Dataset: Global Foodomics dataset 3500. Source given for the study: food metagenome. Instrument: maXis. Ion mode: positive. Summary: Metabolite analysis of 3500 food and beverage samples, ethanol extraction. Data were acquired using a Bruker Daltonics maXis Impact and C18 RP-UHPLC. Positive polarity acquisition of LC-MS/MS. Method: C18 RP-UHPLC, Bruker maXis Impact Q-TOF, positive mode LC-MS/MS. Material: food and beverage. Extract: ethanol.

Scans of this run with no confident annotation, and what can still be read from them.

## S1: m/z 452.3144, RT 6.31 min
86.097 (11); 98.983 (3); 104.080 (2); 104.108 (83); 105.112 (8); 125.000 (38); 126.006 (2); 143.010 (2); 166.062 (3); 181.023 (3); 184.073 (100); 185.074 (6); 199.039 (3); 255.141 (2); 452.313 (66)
Tentatively the lipid LPC O-14:1 (C22H46NO6P, [M+H]+). Confidence 0.57.
Peak assignments: 452.313 C22H47NO6P+ (precursor); 125.000 C2H6O4P+; 104.108 C5H14NO+; 86.097 C5H12N+

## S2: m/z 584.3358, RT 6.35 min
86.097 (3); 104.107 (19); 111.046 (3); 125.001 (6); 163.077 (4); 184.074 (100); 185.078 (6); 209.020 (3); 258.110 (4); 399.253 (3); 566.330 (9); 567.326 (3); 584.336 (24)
Likely formula C30H50NO8P ([M+H]+, ion C30H51NO8P+). Likely class: Glycerophospholipids. Confidence 0.87.
Peak assignments: 584.336 C30H51NO8P+ (precursor); 104.107 C5H14NO+

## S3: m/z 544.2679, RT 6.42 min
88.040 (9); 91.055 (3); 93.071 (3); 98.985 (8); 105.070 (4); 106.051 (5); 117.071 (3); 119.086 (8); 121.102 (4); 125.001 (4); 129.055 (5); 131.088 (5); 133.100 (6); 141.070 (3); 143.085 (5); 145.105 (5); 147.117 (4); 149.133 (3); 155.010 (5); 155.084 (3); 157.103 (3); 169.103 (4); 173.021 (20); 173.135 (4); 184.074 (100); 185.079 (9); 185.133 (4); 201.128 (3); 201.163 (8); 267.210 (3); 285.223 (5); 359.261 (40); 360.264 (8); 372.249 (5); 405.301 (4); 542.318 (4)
Tentatively the lipid LPS 20:5 (C26H42NO9P, [M+H]+). Confidence 0.67.
Peak assignments: 405.301 C25H41O4+ (CH2NO5P lost); 359.261 C23H35O3+ (C3H8NO6P lost); 285.223 C20H29O+; 201.163 C15H21+; 173.021 C3H10O6P+; 155.010 C3H8O5P+; 147.117 C11H15+; 129.055 C6H9O3+; 121.102 C9H13+; 119.086 C9H11+; 106.051 C3H8NO3+; 98.985 H4O4P+; 88.040 C3H6NO2+

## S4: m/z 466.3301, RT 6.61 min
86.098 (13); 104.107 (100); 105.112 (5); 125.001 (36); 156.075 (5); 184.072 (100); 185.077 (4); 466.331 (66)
The ion is C23H49NO6P+. A better scan would help confirm this.

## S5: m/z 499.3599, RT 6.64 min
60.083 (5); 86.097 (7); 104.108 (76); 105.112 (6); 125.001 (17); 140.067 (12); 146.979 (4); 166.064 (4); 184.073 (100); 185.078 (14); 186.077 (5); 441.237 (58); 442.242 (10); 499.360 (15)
By mass alone: 104.108 C5H14NO+, 86.097 C5H12N+. Commonly read as 104.108 (choline), though other structures fit. No confident formula. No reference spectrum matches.

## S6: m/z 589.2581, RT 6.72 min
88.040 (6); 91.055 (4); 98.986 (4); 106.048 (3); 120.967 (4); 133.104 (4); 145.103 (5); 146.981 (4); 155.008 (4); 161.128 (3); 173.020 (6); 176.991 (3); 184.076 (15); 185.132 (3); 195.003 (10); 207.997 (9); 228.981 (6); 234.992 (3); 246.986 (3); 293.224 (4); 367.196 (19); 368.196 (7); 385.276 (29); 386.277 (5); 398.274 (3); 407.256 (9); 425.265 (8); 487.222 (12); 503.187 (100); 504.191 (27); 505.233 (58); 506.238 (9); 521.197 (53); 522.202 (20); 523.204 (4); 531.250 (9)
Losses from the precursor: C5H8 to 521.197. By mass alone: 88.040 C3H6NO2+. No confident formula. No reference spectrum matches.

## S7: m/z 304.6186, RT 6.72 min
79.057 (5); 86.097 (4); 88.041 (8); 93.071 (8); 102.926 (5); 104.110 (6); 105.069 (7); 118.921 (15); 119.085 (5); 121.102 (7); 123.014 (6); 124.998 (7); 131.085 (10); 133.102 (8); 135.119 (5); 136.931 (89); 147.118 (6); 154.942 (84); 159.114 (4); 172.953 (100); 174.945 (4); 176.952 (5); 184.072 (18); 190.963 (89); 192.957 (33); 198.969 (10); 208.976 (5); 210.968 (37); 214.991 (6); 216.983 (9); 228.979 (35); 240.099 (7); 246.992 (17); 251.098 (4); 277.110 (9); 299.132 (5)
Reads as inorganic or metal-containing ion. Confidence 0.80.

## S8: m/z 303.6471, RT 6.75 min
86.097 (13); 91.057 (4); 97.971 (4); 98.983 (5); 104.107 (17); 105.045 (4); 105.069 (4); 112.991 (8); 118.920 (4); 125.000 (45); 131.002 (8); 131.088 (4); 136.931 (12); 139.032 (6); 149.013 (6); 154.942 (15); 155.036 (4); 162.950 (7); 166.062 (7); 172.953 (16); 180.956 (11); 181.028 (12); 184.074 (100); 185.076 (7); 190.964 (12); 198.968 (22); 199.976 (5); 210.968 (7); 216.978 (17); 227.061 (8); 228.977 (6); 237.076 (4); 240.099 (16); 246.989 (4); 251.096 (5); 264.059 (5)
By mass alone: 86.097 C5H12N+. No confident formula. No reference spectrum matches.

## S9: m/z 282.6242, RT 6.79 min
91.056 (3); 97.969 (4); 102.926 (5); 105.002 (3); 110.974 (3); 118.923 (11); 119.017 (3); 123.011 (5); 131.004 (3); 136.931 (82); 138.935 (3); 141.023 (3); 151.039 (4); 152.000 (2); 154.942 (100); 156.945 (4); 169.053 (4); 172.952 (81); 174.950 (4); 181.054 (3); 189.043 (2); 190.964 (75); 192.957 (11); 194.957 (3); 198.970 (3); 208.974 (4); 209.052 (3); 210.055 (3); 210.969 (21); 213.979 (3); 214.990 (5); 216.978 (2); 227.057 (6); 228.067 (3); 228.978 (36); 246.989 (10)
Reads as inorganic or metal-containing ion. Confidence 0.80.

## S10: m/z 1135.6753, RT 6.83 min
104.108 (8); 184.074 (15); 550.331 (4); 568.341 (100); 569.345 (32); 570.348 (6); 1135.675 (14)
The ion is C60H101N2O14P2+. Some main peaks are unassigned, so the spectrum may be mixed.

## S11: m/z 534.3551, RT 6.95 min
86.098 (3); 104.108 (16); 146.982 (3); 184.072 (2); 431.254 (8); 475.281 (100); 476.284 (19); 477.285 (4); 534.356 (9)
[M+Na]+ of C25H54NO7P; a weak lead is 1-O-(2-methoxyhexadecyl)-glycerol-3-phosphocholine, CCCCCCCCCCCCCCC(COCC(O)COP(=O)([O-])OCC[N+](C)(C)C)OC or something close to it. Confidence 0.55.
Peak assignments: 534.356 C25H54NNaO7P+ (precursor); 475.281 C22H45NaO7P+ (C3H9N lost); 431.254 C20H41NaO6P+ (C5H13NO lost); 104.108 C5H14NO+
Ranked candidates for C25H54NO7P [M+Na]+: 1-O-(2-methoxyhexadecyl)-glycerol-3-phosphocholine, CCCCCCCCCCCCCCC(COCC(O)COP(=O)([O-])OCC[N+](C)(C)C)OC, p=55%; CCCCCCCCCCCCCCCC(C)(O)OCC(O)COP(=O)([O-])OCC[N+](C)(C)C, p=5%; CCCCCCCCCCCCCCCCOCC(COP(=O)([O-])OCC[N+](C)(C)C)OCO (in silico), p=3%; not listed, p=37%

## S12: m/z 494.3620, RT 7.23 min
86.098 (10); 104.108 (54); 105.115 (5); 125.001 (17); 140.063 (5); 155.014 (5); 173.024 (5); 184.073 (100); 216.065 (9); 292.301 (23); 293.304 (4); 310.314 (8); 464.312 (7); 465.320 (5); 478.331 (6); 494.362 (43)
Likely formula C25H52NO6P ([M+H]+, ion C25H53NO6P+). Confidence 0.97.
Peak assignments: 494.362 C25H53NO6P+ (precursor); 478.331 C24H49NO6P+ (CH4 lost); 464.312 C23H47NO6P+ (C2H6 lost); 292.301 C20H38N+; 125.001 C2H6O4P+; 104.108 C5H14NO+

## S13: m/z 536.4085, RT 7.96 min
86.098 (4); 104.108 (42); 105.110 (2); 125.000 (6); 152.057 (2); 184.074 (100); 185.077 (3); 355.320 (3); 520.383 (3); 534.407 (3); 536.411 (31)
Tentatively the lipid LPC O-20:1 (C28H58NO6P, [M+H]+). Confidence 0.56.
Peak assignments: 125.000 C2H6O4P+; 104.108 C5H14NO+

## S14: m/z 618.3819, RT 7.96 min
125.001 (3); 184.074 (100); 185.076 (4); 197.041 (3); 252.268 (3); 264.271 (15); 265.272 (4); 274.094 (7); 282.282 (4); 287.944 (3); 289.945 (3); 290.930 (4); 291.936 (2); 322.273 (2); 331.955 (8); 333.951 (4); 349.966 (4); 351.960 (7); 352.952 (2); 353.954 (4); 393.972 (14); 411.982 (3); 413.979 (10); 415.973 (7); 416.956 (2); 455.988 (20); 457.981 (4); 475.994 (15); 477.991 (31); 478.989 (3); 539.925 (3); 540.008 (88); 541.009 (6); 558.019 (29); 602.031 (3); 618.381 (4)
Best ion formula, uncertain: C31H57NO9P+. Some main peaks are unassigned, so the spectrum may be mixed.

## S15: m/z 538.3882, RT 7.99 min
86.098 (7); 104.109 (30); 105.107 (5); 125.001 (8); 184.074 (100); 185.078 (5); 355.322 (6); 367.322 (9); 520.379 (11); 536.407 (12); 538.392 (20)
Likely formula C27H56NO7P ([M+H]+, ion C27H57NO7P+). Confidence 0.93.
Peak assignments: 538.392 C27H57NO7P+ (precursor); 520.379 C27H55NO6P+ (H2O lost); 367.322 C23H43O3+ (C4H14NO4P lost); 355.322 C22H43O3+ (C5H14NO4P lost); 125.001 C2H6O4P+

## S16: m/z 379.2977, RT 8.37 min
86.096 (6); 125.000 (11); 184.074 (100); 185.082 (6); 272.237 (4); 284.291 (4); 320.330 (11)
By mass alone: 86.096 C5H12N+. Tentative formulas, best first: C20H44O4P+ 0.11. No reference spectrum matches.
